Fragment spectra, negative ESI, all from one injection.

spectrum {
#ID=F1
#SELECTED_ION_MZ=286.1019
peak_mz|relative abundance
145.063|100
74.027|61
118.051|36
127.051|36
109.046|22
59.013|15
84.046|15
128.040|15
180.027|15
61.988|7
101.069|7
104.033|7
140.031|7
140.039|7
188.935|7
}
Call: Small ions: 118.051 C4H8NO3-, 84.046 C4H6NO-, 59.013 C2H3O2-. It comes off at 6.1 min.

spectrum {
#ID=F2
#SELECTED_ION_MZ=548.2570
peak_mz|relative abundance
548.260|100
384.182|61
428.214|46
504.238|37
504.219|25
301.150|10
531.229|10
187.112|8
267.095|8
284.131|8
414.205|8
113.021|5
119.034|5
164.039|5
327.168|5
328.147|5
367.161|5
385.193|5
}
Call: Formula candidates: C31H38N3O4S- (90% of fragment height). Losses from the precursor: NH3 to 531.229. It comes off at 6.1 min.

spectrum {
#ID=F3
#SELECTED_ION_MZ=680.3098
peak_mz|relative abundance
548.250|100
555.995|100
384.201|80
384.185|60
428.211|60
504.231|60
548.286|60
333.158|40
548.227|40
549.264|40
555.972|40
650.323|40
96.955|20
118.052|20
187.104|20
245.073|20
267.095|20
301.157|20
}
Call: Formula candidates: C34H50NO11S- (79% of fragment height). The spectrum may be mixed. It comes off at 6.1 min.

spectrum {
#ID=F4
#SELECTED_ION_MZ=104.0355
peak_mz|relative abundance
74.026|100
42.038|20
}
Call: [M-H]- of C3H7NO3; best candidate, uncertain: SERINE, NC(CO)C(=O)O. Estimated probability 0.66. It comes off at 6.1 min.
Peak assignments: 74.026 C2H4NO2- loss of CH2O
Candidates for C3H7NO3 [M-H]-, with the chance of each: SERINE, NC(CO)C(=O)O (66%); something else (34%)

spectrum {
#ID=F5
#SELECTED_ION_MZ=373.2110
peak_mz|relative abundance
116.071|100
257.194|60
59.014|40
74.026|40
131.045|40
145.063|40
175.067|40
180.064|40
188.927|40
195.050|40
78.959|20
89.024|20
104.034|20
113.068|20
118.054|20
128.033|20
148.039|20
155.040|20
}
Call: Small ions: 116.071 C5H10NO2-, 104.034 C3H6NO3-, 89.024 C3H5O3-, 74.026 C2H4NO2-, 59.014 C2H3O2-. It comes off at 6.1 min.

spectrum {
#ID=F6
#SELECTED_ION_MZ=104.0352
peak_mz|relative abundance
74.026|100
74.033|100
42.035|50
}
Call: Likely formula C3H7NO3 ([M-H]-, ion C3H6NO3-). This scan alone may not settle the call. Estimated probability 0.88. It comes off at 6.1 min.
Peak assignments: 74.026 C2H4NO2- loss of CH2O; 42.035 C2H4N- loss of CH2O3
Candidates for C3H7NO3 [M-H]-, with the chance of each: SERINE, NC(CO)C(=O)O (39%); something else (61%)

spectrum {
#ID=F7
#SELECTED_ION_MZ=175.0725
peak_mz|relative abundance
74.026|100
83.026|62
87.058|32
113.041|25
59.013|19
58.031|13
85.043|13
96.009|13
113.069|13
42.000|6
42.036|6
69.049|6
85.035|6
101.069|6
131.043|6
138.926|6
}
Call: Likely formula C6H12N2O4 ([M-H]-, ion C6H11N2O4-). This scan alone may not settle the call. Estimated probability 0.92. It comes off at 6.1 min.
Peak assignments: 96.009 C4H2NO2- loss of C2H9NO2; 83.026 C3H3N2O- loss of C3H8O3; 74.026 C2H4NO2- loss of C4H7NO2; 59.013 C2H3O2- loss of C4H8N2O2; 42.000 CNO- loss of C5H11NO3
Candidates for C6H12N2O4 [M-H]-, with the chance of each: Glycyl-dl-threonine, CC(O)C(NC(=O)CN)C(=O)O (31%); H-Thr-Gly-OH, CC(O)C(N)C(=O)NCC(=O)O (5%); something else (64%)

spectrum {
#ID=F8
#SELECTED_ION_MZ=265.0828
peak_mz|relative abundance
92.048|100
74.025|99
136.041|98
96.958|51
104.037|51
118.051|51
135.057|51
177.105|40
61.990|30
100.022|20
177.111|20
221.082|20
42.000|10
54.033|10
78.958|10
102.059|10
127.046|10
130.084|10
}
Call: Ion formula probably C12H13N2O5-. Class: Carboxylic acids and derivatives. Estimated probability 0.76. It comes off at 6.1 min.
Peak assignments: 136.041 C7H6NO2- loss of C5H7NO3; 135.057 C7H7N2O- loss of C5H6O4; 118.051 C4H8NO3- loss of C8H5NO2; 74.025 C2H4NO2- loss of C10H9NO3; 42.000 CNO-

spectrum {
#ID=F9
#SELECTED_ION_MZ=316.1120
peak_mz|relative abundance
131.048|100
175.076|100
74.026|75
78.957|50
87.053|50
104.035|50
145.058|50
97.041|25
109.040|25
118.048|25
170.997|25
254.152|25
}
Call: Small ions: 104.035 C3H6NO3-, 97.041 C4H5N2O-, 74.026 C2H4NO2-. It comes off at 6.1 min.

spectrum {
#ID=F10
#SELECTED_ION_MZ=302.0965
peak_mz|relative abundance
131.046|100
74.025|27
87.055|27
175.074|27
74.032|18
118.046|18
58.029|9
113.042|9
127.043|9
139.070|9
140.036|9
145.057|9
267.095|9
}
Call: Small ions: 87.055 C3H7N2O-, 74.025 C2H4NO2-, 58.029 C2H4NO-. It comes off at 6.1 min.

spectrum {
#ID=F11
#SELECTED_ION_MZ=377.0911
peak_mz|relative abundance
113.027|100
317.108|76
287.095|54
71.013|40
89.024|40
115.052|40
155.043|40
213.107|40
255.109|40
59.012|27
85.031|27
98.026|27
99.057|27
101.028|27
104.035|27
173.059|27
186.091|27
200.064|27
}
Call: Ion formula probably C18H17O9-. This scan alone may not settle the call. Much of the strong signal is not assigned to this ion. The spectrum may be mixed. It comes off at 6.1 min.

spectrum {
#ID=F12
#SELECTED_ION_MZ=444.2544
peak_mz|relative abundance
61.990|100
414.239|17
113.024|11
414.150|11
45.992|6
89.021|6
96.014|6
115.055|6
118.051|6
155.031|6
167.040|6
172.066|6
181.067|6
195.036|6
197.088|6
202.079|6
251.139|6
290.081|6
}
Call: Small ions: 118.051 C4H8NO3-, 113.024 C5H5O3-. The spectrum may be mixed. It comes off at 6.1 min.

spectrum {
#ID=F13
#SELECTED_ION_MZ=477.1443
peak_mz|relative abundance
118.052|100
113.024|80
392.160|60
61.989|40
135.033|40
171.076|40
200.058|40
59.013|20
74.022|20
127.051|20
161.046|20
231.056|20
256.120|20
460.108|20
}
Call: Small ions: 113.024 C5H5O3-, 59.013 C2H3O2-. It comes off at 6.1 min.

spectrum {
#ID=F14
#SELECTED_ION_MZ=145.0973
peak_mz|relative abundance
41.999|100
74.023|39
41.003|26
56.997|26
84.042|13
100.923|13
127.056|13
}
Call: Formula candidates: C6H13N2O2- (71% of fragment height). The first would be C6H14N2O2 as [M-H]-. Assuming C6H13N2O2-: peaks explained: 74.023 C2H4NO2-, 56.997 C2HO2-, 41.999 CNO-, 41.003 C2HO-. The spectrum may be mixed. It comes off at 6.2 min.

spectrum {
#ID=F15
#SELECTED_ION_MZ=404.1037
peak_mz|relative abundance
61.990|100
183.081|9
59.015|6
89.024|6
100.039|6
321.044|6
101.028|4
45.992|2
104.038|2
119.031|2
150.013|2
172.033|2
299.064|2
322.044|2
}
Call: Small ions: 89.024 C3H5O3-, 59.015 C2H3O2-. It comes off at 6.2 min.

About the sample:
Organism or sample type: Homo sapiens
Instrument: ABI Sciex 6600 TripleTOF
This injection: material: Cultured cells; strain: PLC/PRF/5 (PLC) hepatocellular carcinoma cell line; genotype: circLARP2 knockout; chromatography: HILIC; ACQUITY UPLC BEH Amide (100 x 2.1mm,1.7um)
Study: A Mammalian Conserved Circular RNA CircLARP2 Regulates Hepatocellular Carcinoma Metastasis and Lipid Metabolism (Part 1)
